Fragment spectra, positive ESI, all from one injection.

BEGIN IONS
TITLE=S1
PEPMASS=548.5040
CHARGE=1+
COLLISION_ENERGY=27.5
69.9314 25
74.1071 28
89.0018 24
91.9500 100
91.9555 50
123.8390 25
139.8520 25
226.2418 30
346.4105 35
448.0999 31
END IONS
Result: Ion formula C35H66NO3+; adduct and structure open. This scan alone may not settle the call. Much of the strong signal is not assigned to this ion. tR 884 s.

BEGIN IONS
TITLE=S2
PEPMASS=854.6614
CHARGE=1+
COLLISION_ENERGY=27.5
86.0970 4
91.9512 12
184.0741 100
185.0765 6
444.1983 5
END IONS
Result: Best ion formula, uncertain: C49H93NO8P+. (p = 0.85). tR 879 s.
Fragment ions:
- 86.0970 C5H12N+
- 184.0741 C5H15NO4P+

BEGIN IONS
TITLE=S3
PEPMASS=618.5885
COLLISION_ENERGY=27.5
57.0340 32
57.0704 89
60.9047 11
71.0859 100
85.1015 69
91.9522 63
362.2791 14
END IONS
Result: Small ions: 85.1015 C6H13+, 71.0859 C5H11+, 57.0704 C4H9+, 57.0340 C3H5O+. No confident formula. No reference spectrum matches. The spectrum may be mixed. tR 878 s.

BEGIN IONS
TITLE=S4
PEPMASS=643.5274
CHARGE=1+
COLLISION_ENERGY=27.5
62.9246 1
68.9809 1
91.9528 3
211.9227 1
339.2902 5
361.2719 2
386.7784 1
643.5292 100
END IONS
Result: Best ion formula, uncertain: C41H71O5+. This scan alone may not settle the call. tR 881 s.

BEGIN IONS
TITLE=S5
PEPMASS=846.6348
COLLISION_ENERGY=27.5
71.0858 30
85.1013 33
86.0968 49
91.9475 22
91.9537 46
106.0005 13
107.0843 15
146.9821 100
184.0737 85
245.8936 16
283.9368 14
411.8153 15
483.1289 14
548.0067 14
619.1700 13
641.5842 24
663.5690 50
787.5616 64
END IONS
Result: Best ion formula, uncertain: C48H90NNaO7P+. The call may need more than this one scan. (p = 0.76). tR 881 s.
Fragment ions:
- 71.0858 C5H11+
- 85.1013 C6H13+
- 86.0968 C5H12N+
- 146.9821 C2H5NaO4P+
- 787.5616 C45H81NaO7P+

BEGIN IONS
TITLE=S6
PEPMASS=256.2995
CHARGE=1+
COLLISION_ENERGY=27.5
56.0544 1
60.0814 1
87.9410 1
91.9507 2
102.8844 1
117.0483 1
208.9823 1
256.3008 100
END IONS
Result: Best ion formula, uncertain: C17H38N+. tR 882 s.

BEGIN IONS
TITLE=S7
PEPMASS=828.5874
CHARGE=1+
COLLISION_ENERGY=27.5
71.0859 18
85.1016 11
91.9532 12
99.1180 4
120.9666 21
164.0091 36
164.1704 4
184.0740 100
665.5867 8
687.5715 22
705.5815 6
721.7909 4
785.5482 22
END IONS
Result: Best ion formula, uncertain: C47H84NNaO7P+. Another ion of the same compound would help confirm this. (p = 0.67). tR 878 s.
Fragment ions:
- 71.0859 C5H11+
- 85.1016 C6H13+
- 99.1180 C7H15+
- 164.0091 C2H8NNaO4P+
- 785.5482 C45H79NaO7P+

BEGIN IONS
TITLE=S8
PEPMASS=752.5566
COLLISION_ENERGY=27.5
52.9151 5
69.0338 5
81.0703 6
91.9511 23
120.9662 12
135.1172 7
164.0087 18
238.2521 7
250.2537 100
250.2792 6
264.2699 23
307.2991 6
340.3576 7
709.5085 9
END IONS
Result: Probably PE O-36:2, C41H80NO7P, as [M+Na]+. Another ion of the same compound would help confirm this. (p = 0.83) The spectrum may be mixed. tR 876 s.
Fragment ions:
- 69.0338 C4H5O+
- 81.0703 C6H9+
- 135.1172 C10H15+
- 164.0087 C2H8NNaO4P+
- 238.2521 C16H32N+
- 250.2537 C17H32N+
- 264.2699 C18H34N+
- 340.3576 C22H46NO+

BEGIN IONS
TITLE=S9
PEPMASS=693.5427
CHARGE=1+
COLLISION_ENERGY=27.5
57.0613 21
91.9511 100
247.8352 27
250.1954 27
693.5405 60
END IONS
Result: Likely inorganic or metal-containing ion. (p = 0.65). tR 879 s.

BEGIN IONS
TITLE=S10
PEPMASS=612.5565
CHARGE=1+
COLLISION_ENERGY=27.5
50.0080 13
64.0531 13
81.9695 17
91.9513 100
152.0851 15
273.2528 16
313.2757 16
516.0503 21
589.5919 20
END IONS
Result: Best ion formula, uncertain: C37H74NO5+. Much of the strong signal is not assigned to this ion. tR 879 s.

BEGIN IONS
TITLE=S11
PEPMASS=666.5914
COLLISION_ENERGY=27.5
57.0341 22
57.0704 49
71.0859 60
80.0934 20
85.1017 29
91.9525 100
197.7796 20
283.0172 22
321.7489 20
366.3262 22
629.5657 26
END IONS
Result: Small ions: 85.1017 C6H13+, 71.0859 C5H11+, 57.0704 C4H9+, 57.0341 C3H5O+. No confident formula. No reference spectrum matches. tR 882 s.

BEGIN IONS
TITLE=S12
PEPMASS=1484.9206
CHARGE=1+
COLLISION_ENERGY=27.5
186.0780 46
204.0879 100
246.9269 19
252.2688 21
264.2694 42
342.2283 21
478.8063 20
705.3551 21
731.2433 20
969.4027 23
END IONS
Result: Best ion formula, uncertain: C73H134N3O27+. (p = 0.59). tR 879 s.
Fragment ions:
- 186.0780 C8H12NO4+
- 204.0879 C8H14NO5+
- 252.2688 C17H34N+
- 264.2694 C18H34N+
- 342.2283 C18H32NO5+
- 969.4027 C39H69O27+
Structure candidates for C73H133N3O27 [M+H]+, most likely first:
- 0.17 GM2 t18:0/24:1, CCCCCCCCC=CCCCCCCCCCCCCCC(=O)NC(COC1OC(CO)C(OC2OC(CO)C(OC3OC(CO)C(O)C(O)C3NC(C)=O)C(OC3(C(=O)O)CC(O)C(NC(C)=O)C(C(O)C(O)CO)O3)C2O)C(O)C1O)C(O)C(O)CCCCCCCCCCCCCC
- 0.04 CCCCCCCCCCCCCC=CC(O)C(COC1OC(CO)C(OC2OC(CO)C(OC3OC(CO)C(O)C(O)C3NC(C)=O)C(OC3(C(=O)O)CC(O)C(NC(=O)CO)C(C(O)C(O)CO)O3)C2O)C(O)C1O)NC(=O)CCCCCCCCCCCCCCCCCCCCCCC
- 0.79 something else

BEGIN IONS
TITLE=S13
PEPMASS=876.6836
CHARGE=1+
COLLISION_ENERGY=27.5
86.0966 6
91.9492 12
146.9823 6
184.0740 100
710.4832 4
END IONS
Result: Likely formula C52H94NO7P ([M+H]+, ion C52H95NO7P+). This scan alone may not settle the call. (p = 0.87). tR 881 s.
Fragment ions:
- 86.0966 C5H12N+
- 184.0740 C5H15NO4P+

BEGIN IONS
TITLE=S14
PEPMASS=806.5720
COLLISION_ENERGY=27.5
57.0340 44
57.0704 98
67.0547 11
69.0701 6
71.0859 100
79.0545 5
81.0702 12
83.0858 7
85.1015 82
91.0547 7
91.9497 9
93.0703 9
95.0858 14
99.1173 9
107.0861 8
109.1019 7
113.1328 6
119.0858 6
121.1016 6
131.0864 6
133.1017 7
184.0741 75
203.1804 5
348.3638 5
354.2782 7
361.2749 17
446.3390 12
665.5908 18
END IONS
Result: A weak lead: PC 38:6, C46H80NO8P, [M+H]+. (p = 0.67) The spectrum may be mixed. tR 881 s.
Fragment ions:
- 57.0340 C3H5O+
- 57.0704 C4H9+
- 67.0547 C5H7+
- 69.0701 C5H9+
- 71.0859 C5H11+
- 79.0545 C6H7+
- 81.0702 C6H9+
- 83.0858 C6H11+
- 85.1015 C6H13+
- 91.0547 C7H7+
- 93.0703 C7H9+
- 95.0858 C7H11+
- 99.1173 C7H15+
- 107.0861 C8H11+
- 109.1019 C8H13+
- 113.1328 C8H17+
- 119.0858 C9H11+
- 121.1016 C9H13+
- 131.0864 C10H11+
- 133.1017 C10H13+
- 184.0741 C5H15NO4P+
- 203.1804 C15H23+
- 348.3638 C24H46N+
- 361.2749 C23H37O3+
- 446.3390 C24H49NO4P+
- 665.5908 C45H77O3+

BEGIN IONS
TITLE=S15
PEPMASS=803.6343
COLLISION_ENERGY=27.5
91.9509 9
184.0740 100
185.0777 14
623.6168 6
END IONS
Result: [M+H]+ of PC 37:1, C45H88NO8P. The selected precursor is its M+1 isotope peak. (p = 0.91). tR 876 s.

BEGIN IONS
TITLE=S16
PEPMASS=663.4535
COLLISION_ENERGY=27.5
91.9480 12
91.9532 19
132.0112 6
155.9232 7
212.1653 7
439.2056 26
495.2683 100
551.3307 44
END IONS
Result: Tentatively Tris(2,4-di-tert-butylphenyl)phosphate, CC(C)(C)c1ccc(OP(=O)(Oc2ccc(C(C)(C)C)cc2C(C)(C)C)Oc2ccc(C(C)(C)C)cc2C(C)(C)C)c(C(C)(C)C)c1 (C42H63O4P, [M+H]+). (p = 0.68). tR 881 s.
Fragment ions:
- 439.2056 C26H32O4P+
- 495.2683 C30H40O4P+
- 551.3307 C34H48O4P+
Structure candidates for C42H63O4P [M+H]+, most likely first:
- 0.68 Tris(2,4-di-tert-butylphenyl)phosphate, CC(C)(C)c1ccc(OP(=O)(Oc2ccc(C(C)(C)C)cc2C(C)(C)C)Oc2ccc(C(C)(C)C)cc2C(C)(C)C)c(C(C)(C)C)c1
- 0.07 tris(3,5-ditert-butylphenyl) phosphate, CC(C)(C)c1cc(OP(=O)(Oc2cc(C(C)(C)C)cc(C(C)(C)C)c2)Oc2cc(C(C)(C)C)cc(C(C)(C)C)c2)cc(C(C)(C)C)c1
- 0.25 something else

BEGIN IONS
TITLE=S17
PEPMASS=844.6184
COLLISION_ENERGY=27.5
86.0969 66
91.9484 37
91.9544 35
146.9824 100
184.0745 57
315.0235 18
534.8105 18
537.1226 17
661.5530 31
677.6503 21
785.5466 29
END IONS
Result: Probably PC O-40:5, C48H88NO7P, as [M+Na]+. (p = 0.88). tR 884 s.
Fragment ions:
- 86.0969 C5H12N+
- 146.9824 C2H5NaO4P+
- 677.6503 C44H85O4+
- 785.5466 C45H79NaO7P+

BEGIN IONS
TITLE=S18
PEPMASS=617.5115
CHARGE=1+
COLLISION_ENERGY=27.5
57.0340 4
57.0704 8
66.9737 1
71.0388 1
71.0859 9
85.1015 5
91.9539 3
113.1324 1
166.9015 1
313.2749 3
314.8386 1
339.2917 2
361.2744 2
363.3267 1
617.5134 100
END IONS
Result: Likely formula C37H70O5 ([M+Na]+, ion C37H70NaO5+). Class: Glycerolipids. (p = 0.95). tR 878 s.
Fragment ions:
- 57.0340 C3H5O+
- 57.0704 C4H9+
- 71.0859 C5H11+
- 85.1015 C6H13+
- 113.1324 C8H17+
- 313.2749 C19H37O3+
- 339.2917 C21H39O3+
- 361.2744 C21H38NaO3+
- 617.5134 precursor

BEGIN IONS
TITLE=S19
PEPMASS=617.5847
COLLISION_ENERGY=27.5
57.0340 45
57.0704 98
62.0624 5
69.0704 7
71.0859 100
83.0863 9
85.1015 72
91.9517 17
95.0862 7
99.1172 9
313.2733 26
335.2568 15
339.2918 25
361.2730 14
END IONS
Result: Ranked ion formulas (unconfirmed): C41H77O3+ (86% of fragment height); C36H77N2O5+ (86% of fragment height). If right, neutral C41H76O3, [M+H]+. Assuming C41H77O3+: fragment formulas: 339.2918 C21H39O3+, 335.2568 C21H35O3+, 313.2733 C19H37O3+, 99.1172 C7H15+, 95.0862 C7H11+, 85.1015 C6H13+, 83.0863 C6H11+, 71.0859 C5H11+, 69.0704 C5H9+, 57.0704 C4H9+, 57.0340 C3H5O+. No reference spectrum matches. The spectrum may be mixed. tR 879 s.

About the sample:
Organism: Mus musculus
Instrument: Thermo Q Exactive Orbitrap
Sample metadata: medium: high-fat diet; treatment: dimethyl fumarate; material: blood plasma; diet: HFD; sample source: Plasma; chromatography: Reversed phase; Thermo Acclaim C30 (150 x 2.1mm,3um)
Data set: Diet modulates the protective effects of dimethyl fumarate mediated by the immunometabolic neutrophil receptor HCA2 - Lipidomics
